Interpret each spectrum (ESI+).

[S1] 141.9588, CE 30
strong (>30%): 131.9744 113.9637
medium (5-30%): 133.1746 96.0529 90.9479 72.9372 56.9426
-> Reads as inorganic or metal-containing ion. Confidence 0.80. Retention 11.7 min.

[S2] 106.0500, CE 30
strong (>30%): 60.0447 [C2H6NO+ (loss of CH2O2)]
medium (5-30%): 88.0394 [C3H6NO2+ (loss of H2O)] 64.9274
weak (<5%): 69.9972
-> [M+H]+ of C3H7NO3; best candidate, uncertain: SERINE, NC(CO)C(=O)O. Class: Carboxylic acids and derivatives. Confidence 0.62. Retention 11.7 min.
Possible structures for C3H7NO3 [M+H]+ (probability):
  SERINE, NC(CO)C(=O)O (0.62)
  something else (0.38)

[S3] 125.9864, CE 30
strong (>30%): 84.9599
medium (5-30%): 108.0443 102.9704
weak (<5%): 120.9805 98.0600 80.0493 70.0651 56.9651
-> Probably not a sample metabolite as such: calcium adduct ion, CaC3H4NO2+. Confidence 0.65. Retention 11.7 min.

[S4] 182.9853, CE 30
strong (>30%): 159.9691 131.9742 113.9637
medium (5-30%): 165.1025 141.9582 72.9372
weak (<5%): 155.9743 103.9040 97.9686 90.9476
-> Reads as inorganic or metal-containing ion. Confidence 0.80. Retention 11.7 min.

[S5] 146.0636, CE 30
strong (>30%): 146.0628 [C6H12NOS+ (precursor)] 112.1127 72.0809 [C4H10N+ (loss of C2H2OS)] 55.0549 [C4H7+ (loss of C2H5NOS)]
medium (5-30%): 129.1390 101.0425 [C5H9S+ (loss of CH3NO)] 87.0267 [C4H7S+ (loss of C2H5NO)] 82.0656 [C5H8N+ (loss of CH4OS)] 81.0340 [C5H5O+ (loss of CH7NS)] 61.0112 [C2H5S+ (loss of C4H7NO)]
-> C6H12NOS+; most likely C6H11NOS as [M+H]+. No structure assigned. Class: Sulfoxides. Confidence 0.82. Retention 11.7 min.
Possible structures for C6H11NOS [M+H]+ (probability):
  5-methylsulfinylpentyl nitrile, C[S+]([O-])CCCCC#N (0.54)
  something else (0.46)

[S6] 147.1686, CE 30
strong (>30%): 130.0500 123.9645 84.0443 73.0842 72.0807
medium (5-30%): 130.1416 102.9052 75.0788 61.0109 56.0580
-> Composition C7H20N3+; not identified further. What was isolated is the M+1 isotope of that ion. The spectrum may be mixed. Retention 11.7 min.

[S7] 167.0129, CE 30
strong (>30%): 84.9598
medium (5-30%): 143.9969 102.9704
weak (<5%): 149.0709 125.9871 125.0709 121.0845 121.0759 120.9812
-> Reads as inorganic or metal-containing ion. Confidence 0.80. Retention 11.7 min.

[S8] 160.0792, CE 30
strong (>30%): 160.0790 [C7H14NOS+ (precursor)] 142.9960 105.0449 96.0808 [C6H10N+ (loss of CH4OS)] 95.0493 [C6H7O+ (loss of CH7NS)] 69.0700 [C5H9+ (loss of C2H5NOS)]
medium (5-30%): 72.0809 [C4H10N+ (loss of C3H4OS)] 67.0545 [C5H7+ (loss of C2H7NOS)] 65.0058 [CH5OS+ (loss of C6H9N)] 53.0389 [C4H5+]
-> [M+H]+ of C7H13NOS; best candidate, uncertain: 6-methylsulfinylhexanenitrile, C[S+]([O-])CCCCCC#N. Confidence 0.52. Retention 11.7 min.
Possible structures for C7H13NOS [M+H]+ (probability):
  6-methylsulfinylhexanenitrile, C[S+]([O-])CCCCCC#N (0.52)
  6-(methylthio)hexanenitrile oxide, CSCCCCCC#[N+][O-] (0.07)
  something else (0.41)

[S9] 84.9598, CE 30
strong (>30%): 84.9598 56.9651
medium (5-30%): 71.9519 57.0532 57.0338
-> Reads as inorganic or metal-containing ion. Confidence 0.80. Retention 11.7 min.

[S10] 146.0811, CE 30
strong (>30%): 72.0809 [C4H10N+ (loss of C2H2O3)]
medium (5-30%): 129.1385 112.1118 101.0419 98.0601 [C5H8NO+ (loss of CH4O2)] 87.0263 82.0650 [C5H8N+ (loss of CH2O2 + H2O)] 65.0056 61.0109 55.0546 [C4H7+ (loss of C2H5NO3)]
-> C6H12NO3+; most likely C6H11NO3 as [M+H]+. No structure assigned. Class: Carboxylic acids and derivatives. This scan alone may not settle the call. Confidence 0.82. The spectrum may be mixed. Retention 11.7 min.
Possible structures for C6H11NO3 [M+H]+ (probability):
  2-formamido-3-methylbutanoic acid, CC(C)C(NC=O)C(=O)O (0.06)
  3-amino-4-methyl-2-oxopentanoic acid, CC(C)C(N)C(=O)C(=O)O (0.04)
  N-Isobutyrylglycine, CC(C)C(=O)NCC(=O)O (0.04)
  something else (0.86)

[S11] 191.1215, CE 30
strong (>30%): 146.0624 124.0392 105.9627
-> Reads as inorganic or metal-containing ion. This scan alone may not settle the call. Confidence 0.78. Retention 11.7 min.

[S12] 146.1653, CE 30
strong (>30%): 72.0809 [C4H10N+ (loss of C3H10N2)] 61.0110 55.0546 [C4H7+ (loss of C3H13N3)]
medium (5-30%): 129.1396 [C7H17N2+ (loss of NH3)] 112.1123 101.0421 98.0606 87.0266 82.0650 65.0058
-> Likely spermidine, NCCCCNCCCN (C7H19N3, [M+H]+). Class: Organonitrogen compounds. This scan alone may not settle the call. Confidence 0.79. The spectrum may be mixed. Retention 11.7 min.
Possible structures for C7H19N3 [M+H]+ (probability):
  spermidine, NCCCCNCCCN (0.79)
  something else (0.21)

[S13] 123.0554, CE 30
strong (>30%): 123.0554 [C6H7N2O+ (precursor)]
medium (5-30%): 80.0497 [C5H6N+ (loss of HNCO)]
weak (<5%): 106.0289 [C6H4NO+ (loss of NH3)] 96.0445 [C5H6NO+ (loss of HCN)]
-> Likely Nicotinamide, NC(=O)c1cccnc1 (C6H6N2O, [M+H]+). Class: Pyridines and derivatives. Confidence 0.75. Retention 11.7 min.
Possible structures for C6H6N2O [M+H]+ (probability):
  Nicotinamide, NC(=O)c1cccnc1 (0.75)
  something else (0.25)

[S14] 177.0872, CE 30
strong (>30%): 177.0872 [C6H13N2O4+ (precursor)] 160.0606 [C6H10NO4+ (loss of NH3)] 132.0657 [C5H10NO3+ (loss of CH3NO)] 131.0815 [C5H11N2O2+ (loss of CH2O2)] 102.0551 [C4H8NO2+ (loss of C2H5NO2)]
medium (5-30%): 159.0766 [C6H11N2O3+ (loss of H2O)] 134.0449 [C4H8NO4+ (loss of C2H5N)] 114.0550 [C5H8NO2+ (loss of CH5NO2)] 88.0395 [C3H6NO2+ (loss of C3H7NO2)] 56.0498 [C3H6N+]
-> Likely 2-[2-aminoethyl(carboxymethyl)amino]acetic acid, NCCN(CC(=O)O)CC(=O)O (C6H12N2O4, [M+H]+). Class: Carboxylic acids and derivatives. Confidence 0.71. Retention 11.7 min.
Possible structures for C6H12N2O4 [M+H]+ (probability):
  2-[2-aminoethyl(carboxymethyl)amino]acetic acid, NCCN(CC(=O)O)CC(=O)O (0.71)
  Ethylenediaminediacetic acid, O=C(O)CNCCNCC(=O)O (0.04)
  something else (0.25)

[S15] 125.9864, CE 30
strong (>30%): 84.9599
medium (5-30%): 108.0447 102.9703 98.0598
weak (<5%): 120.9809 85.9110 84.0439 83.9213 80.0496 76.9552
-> Probably not a sample metabolite as such: calcium adduct ion, CaC3H4NO2+. Confidence 0.65. Retention 11.8 min.

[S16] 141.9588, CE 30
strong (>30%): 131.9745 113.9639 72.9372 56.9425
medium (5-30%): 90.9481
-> Reads as inorganic or metal-containing ion. Confidence 0.80. Retention 11.8 min.

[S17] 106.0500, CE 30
strong (>30%): 60.0447 [C2H6NO+ (loss of CH2O2)]
medium (5-30%): 88.0392 [C3H6NO2+ (loss of H2O)] 64.9274
weak (<5%): 97.0141
-> [M+H]+ of C3H7NO3; best candidate, uncertain: SERINE, NC(CO)C(=O)O. Class: Carboxylic acids and derivatives. Confidence 0.62. Retention 11.8 min.
Possible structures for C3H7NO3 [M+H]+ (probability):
  SERINE, NC(CO)C(=O)O (0.62)
  something else (0.38)

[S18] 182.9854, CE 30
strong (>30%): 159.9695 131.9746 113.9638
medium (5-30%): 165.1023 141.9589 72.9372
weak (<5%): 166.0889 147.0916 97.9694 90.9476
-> Reads as inorganic or metal-containing ion. Confidence 0.80. Retention 11.8 min.

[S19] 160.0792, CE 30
strong (>30%): 160.0790 [C7H14NOS+ (precursor)] 142.9961 96.0808 [C6H10N+ (loss of CH4OS)] 95.0492 [C6H7O+ (loss of CH7NS)] 69.0700 [C5H9+ (loss of C2H5NOS)] 67.0544 [C5H7+ (loss of C2H7NOS)]
medium (5-30%): 115.0577 [C6H11S+ (loss of CH3NO)] 105.0450 72.0809 [C4H10N+ (loss of C3H4OS)] 65.0058 [CH5OS+ (loss of C6H9N)]
-> [M+H]+ of C7H13NOS; best candidate, uncertain: 6-methylsulfinylhexanenitrile, C[S+]([O-])CCCCCC#N. Confidence 0.51. Retention 11.8 min.
Possible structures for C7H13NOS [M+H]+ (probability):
  6-methylsulfinylhexanenitrile, C[S+]([O-])CCCCCC#N (0.51)
  6-(methylthio)hexanenitrile oxide, CSCCCCCC#[N+][O-] (0.07)
  something else (0.42)

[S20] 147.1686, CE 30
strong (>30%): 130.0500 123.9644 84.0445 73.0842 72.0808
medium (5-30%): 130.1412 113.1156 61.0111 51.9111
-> Composition C7H20N3+; not identified further. What was isolated is the M+1 isotope of that ion. The spectrum may be mixed. Retention 11.8 min.

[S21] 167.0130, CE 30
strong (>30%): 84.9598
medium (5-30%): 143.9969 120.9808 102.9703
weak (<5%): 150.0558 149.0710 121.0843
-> Reads as inorganic or metal-containing ion. Confidence 0.80. Retention 11.8 min.

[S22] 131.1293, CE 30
strong (>30%): 114.1032 [C5H12N3+ (loss of NH3)] 85.0478 72.0809 [C4H10N+ (loss of CH5N3)] 60.0560
medium (5-30%): 102.1083 84.0444
-> [M+H]+ of C5H14N4; best candidate, uncertain: Agmatine, N=C(N)NCCCCN. Class: Organonitrogen compounds. Confidence 0.69. Retention 11.8 min.
Possible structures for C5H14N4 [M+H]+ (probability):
  Agmatine, N=C(N)NCCCCN (0.69)
  something else (0.31)

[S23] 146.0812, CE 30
strong (>30%): 112.1120 72.0809 [C4H10N+ (loss of C2H2O3)]
medium (5-30%): 129.1383 101.0420 98.0599 [C5H8NO+ (loss of CH4O2)] 87.0263 82.0651 [C5H8N+ (loss of CH2O2 + H2O)] 75.0918 61.0107 55.0545 [C4H7+ (loss of C2H5NO3)]
-> C6H12NO3+; most likely C6H11NO3 as [M+H]+. No structure assigned. Class: Carboxylic acids and derivatives. Confidence 0.89. The spectrum may be mixed. Retention 11.8 min.

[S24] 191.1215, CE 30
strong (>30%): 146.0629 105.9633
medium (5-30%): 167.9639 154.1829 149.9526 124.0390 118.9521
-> Reads as inorganic or metal-containing ion. This scan alone may not settle the call. Confidence 0.78. Retention 11.8 min.

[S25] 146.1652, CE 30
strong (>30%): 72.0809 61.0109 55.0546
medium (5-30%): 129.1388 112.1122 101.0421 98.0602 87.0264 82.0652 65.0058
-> [M+H]+ of C7H19N3; best candidate, uncertain: spermidine, NCCCCNCCCN. The spectrum may be mixed. Retention 11.8 min.

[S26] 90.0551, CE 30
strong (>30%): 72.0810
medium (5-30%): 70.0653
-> Composition C3H8NO2+; not identified further. Some main peaks are unassigned, so the spectrum may be mixed. Retention 11.8 min.

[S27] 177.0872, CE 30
strong (>30%): 177.0871 [C6H13N2O4+ (precursor)] 160.0606 [C6H10NO4+ (loss of NH3)] 132.0656 [C5H10NO3+ (loss of CH3NO)] 131.0816 [C5H11N2O2+ (loss of CH2O2)] 102.0550 [C4H8NO2+ (loss of C2H5NO2)]
medium (5-30%): 159.0765 [C6H11N2O3+ (loss of H2O)] 134.0444 [C4H8NO4+ (loss of C2H5N)] 114.0548 [C5H8NO2+ (loss of CH5NO2)] 88.0393 [C3H6NO2+ (loss of C3H7NO2)] 56.0497 [C3H6N+]
-> Likely 2-[2-aminoethyl(carboxymethyl)amino]acetic acid, NCCN(CC(=O)O)CC(=O)O (C6H12N2O4, [M+H]+). Class: Carboxylic acids and derivatives. Confidence 0.71. Retention 11.8 min.
Possible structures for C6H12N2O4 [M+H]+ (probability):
  2-[2-aminoethyl(carboxymethyl)amino]acetic acid, NCCN(CC(=O)O)CC(=O)O (0.71)
  Ethylenediaminediacetic acid, O=C(O)CNCCNCC(=O)O (0.04)
  something else (0.25)

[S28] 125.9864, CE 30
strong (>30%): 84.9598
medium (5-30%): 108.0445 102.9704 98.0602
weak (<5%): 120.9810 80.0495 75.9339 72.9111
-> Probably not a sample metabolite as such: calcium adduct ion, CaC3H4NO2+. Confidence 0.65. Retention 11.8 min.

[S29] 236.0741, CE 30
strong (>30%): 219.0475 [C12H11O2S+ (loss of NH3)]
medium (5-30%): 216.0247 203.9729 193.9713 141.0011 [C6H5O2S+ (loss of C6H9N)] 123.0042
weak (<5%): 136.8433 56.9949
-> Tentative composition C12H14NO2S+. Confidence 0.51. Retention 11.8 min.

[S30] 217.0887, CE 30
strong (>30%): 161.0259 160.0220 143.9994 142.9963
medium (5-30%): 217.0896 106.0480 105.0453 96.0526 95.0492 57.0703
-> Probably not a sample metabolite as such: magnesium adduct ion, MgC4H16N3O4Na+. Confidence 0.55. Retention 11.8 min.

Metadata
Organism: Arabidopsis thaliana
Mass spectrometer: Thermo Q Exactive HF hybrid Orbitrap
This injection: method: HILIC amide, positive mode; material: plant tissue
Data set: Arabidopsis Nit1 knockout metabolomics
Repository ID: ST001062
